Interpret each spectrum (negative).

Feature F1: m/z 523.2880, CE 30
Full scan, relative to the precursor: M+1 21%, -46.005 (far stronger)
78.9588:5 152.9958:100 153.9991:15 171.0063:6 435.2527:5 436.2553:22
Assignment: Composition C24H45NO9P-; not identified further. Class: Glycerophospholipids. What was isolated is the M+1 isotope of that ion. Estimated probability 0.98. Elutes at 176 s.

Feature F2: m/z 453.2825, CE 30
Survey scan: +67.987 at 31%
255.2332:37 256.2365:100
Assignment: Composition C21H43NO7P-; not identified further. What was isolated is the M+1 isotope of that ion. Elutes at 177 s.

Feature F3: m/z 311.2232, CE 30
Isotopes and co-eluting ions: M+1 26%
146.9608:53 171.1027:83[C9H15O3- (C9H16O lost)] 174.9563:83 201.1124:21[C10H17O4- (C8H14 lost)] 211.1346:23[C12H19O3- (C6H12O lost)] 229.9516:18 249.2225:19[C17H29O- (CH2O3 lost)] 293.2127:95[C18H29O3- (H2O lost)] 311.2227:100[precursor]
Assignment: Ion formula probably C18H31O4-. May be an in-source fragment. Estimated probability 0.67. Elutes at 177 s.

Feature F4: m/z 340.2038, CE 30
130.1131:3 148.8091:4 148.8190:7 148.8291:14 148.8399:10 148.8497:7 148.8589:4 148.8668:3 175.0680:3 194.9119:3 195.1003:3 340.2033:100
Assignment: Ion formula probably C19H31O3S-. What was isolated is the M+1 isotope of that ion. Elutes at 178 s.

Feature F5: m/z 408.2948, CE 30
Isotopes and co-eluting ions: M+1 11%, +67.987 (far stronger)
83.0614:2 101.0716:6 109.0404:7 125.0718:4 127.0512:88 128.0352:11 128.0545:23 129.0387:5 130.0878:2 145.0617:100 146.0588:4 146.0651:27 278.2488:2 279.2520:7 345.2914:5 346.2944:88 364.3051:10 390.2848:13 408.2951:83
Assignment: Likely the lipid FA 18:2 amide of glutamine (C23H40N2O4, [M-H]-). What was isolated is the M+1 isotope of that ion. Estimated probability 0.85. Elutes at 178 s.

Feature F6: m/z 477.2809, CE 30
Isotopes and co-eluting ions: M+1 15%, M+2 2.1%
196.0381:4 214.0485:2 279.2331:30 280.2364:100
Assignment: Composition C23H43NO7P-; not identified further. What was isolated is the M+1 isotope of that ion. Elutes at 180 s.

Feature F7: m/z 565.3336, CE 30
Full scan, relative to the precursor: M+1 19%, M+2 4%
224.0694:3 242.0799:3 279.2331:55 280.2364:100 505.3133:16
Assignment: Composition C27H51NO9P-; not identified further. What was isolated is the M+1 isotope of that ion. Elutes at 180 s.

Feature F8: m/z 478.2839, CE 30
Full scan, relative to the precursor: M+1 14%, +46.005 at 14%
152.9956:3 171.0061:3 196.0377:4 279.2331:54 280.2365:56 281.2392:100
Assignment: Likely the lipid LPE 18:2 (C23H44NO7P, [M-H]-). What was isolated is the M+2 isotope of that ion. Estimated probability 0.82. Elutes at 180 s.

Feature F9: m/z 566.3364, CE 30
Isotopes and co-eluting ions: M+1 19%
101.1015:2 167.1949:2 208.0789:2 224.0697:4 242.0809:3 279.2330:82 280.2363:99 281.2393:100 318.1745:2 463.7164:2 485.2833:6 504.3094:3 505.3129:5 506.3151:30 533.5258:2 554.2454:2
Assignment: Likely the lipid LPC 18:2 (C26H50NO7P, [M+HCOO]-). What was isolated is the M+2 isotope of that ion. Estimated probability 0.83. Elutes at 180 s.

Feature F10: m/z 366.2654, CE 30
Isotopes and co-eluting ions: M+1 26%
104.0352:45[C3H6NO3-] 155.8159:7 261.2228:17[C18H29O- (C3H7NO3 lost)] 292.2646:25[C19H34NO- (C2H2O3 lost)] 304.2647:77[C20H34NO- (CH2O3 lost)] 318.2439:98[C20H32NO2- (CH4O2 lost)] 336.2541:100[C20H34NO3- (CH2O lost)] 354.0722:8 366.2650:24[precursor]
Assignment: Tentatively the lipid FA 18:2 amide of serine (C21H37NO4, [M-H]-). Estimated probability 0.66. Elutes at 180 s.

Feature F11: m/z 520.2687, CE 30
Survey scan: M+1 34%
78.9589:4[O3P-] 152.9958:100[C3H6O5P-] 171.0065:5[C3H8O6P-] 255.2332:44[C16H31O2-] 281.2489:19[C18H33O2-] 406.6853:2 433.2362:18[C21H38O7P- (C3H5NO2 lost)] 452.2785:4
Assignment: Tentatively the lipid LPS 18:2 (C24H44NO9P, [M-H]-). Estimated probability 0.66. Elutes at 180 s.

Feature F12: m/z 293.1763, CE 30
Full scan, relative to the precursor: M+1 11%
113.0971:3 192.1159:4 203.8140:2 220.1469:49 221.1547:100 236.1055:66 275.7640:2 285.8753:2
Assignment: Candidate ion formulas, none certain: C17H25O4- 0.83. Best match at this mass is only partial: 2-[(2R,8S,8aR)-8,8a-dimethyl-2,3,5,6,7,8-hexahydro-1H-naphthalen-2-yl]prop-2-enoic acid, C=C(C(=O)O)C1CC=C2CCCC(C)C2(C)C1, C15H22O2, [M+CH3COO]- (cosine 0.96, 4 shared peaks). Elutes at 181 s.

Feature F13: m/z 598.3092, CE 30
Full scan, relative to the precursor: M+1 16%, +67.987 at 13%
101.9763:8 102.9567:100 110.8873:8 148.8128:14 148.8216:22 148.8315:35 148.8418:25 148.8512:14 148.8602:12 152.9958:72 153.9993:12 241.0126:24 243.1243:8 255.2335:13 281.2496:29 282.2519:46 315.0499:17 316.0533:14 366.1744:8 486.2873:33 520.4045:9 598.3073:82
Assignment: Composition C27H50O12P-; not identified further. What was isolated is the M+1 isotope of that ion. Elutes at 181 s.

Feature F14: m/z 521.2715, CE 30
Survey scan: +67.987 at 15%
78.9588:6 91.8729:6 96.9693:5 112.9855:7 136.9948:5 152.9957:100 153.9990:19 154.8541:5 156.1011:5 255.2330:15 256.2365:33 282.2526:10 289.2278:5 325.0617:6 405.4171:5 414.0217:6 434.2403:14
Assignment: Tentatively the lipid LPS 18:2 (C24H44NO9P, [M-H]-). What was isolated is the M+1 isotope of that ion. Estimated probability 0.61. Elutes at 182 s.

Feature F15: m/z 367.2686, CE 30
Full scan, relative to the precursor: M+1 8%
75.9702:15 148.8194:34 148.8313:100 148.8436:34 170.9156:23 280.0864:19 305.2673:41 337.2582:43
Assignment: Composition C21H36NO4-; not identified further. What was isolated is the M+1 isotope of that ion. Elutes at 182 s.

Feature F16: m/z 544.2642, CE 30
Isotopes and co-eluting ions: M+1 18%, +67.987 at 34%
196.0381:4 279.2330:100[C18H31O2-] 408.2958:3 476.2790:11
Assignment: Ion formula probably C24H44NNaO9P-. This ion alone may not settle the call. Estimated probability 0.50. Elutes at 183 s.

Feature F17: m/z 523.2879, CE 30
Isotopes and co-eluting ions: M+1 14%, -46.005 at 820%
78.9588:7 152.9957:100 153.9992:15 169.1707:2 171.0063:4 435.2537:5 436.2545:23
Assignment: Composition C24H45NO9P-; not identified further. Class: Glycerophospholipids. What was isolated is the M+1 isotope of that ion. Estimated probability 0.98. Elutes at 183 s.

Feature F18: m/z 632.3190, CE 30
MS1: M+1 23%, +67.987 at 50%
107.8806:3 112.9855:100[C2H2NaO4-] 161.0551:3 173.1178:3 279.2340:5[C18H31O2-] 440.1730:3 558.3727:3
Assignment: Ion formula probably C28H52NNaO11P-. This ion alone may not settle the call. Estimated probability 0.80. Elutes at 184 s.

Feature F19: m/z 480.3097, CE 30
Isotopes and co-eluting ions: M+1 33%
242.0798:2 255.2330:100[C16H31O2-]
Assignment: Ion formula probably C25H42N3O6-. Estimated probability 0.63. Elutes at 184 s.
Structure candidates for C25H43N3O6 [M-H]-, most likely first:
  P-Ara-C, CCCCCCCCCCCCCCCC(=O)OCC1OC(n2ccc(N)nc2=O)C(O)C1O 0.42
  other 0.58

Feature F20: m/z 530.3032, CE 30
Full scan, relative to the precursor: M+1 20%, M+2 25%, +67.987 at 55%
242.0795:2 255.2330:100[C16H31O2-] 454.7929:2 480.3097:11
Assignment: Likely the lipid LPC 16:0 (C24H50NO7P, [M+Cl]-). Estimated probability 0.78. Elutes at 184 s.

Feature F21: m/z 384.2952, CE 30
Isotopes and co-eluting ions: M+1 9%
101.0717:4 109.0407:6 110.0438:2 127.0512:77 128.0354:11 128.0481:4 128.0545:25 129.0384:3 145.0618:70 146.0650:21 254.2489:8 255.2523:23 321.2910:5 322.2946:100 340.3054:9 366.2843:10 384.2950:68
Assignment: Composition C21H39N2O4-; not identified further. What was isolated is the M+1 isotope of that ion. Elutes at 184 s.

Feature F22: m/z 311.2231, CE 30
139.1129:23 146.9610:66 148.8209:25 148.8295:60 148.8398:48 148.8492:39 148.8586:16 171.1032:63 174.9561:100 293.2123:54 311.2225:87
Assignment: Ion formula probably C18H31O4-. May be an in-source fragment. Some main peaks are unassigned, so the spectrum may be mixed. Elutes at 184 s.

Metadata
Source: Helicoverpa armigera
Acquired on: Thermo Fusion Tribrid Orbitrap
Run details: material: whole larvae; medium: artificial diet; method: negative mode; time: late response (48 h); treatment: artificial diet with rCanPI-7 protease inhibitor; sample source: Late
Dataset: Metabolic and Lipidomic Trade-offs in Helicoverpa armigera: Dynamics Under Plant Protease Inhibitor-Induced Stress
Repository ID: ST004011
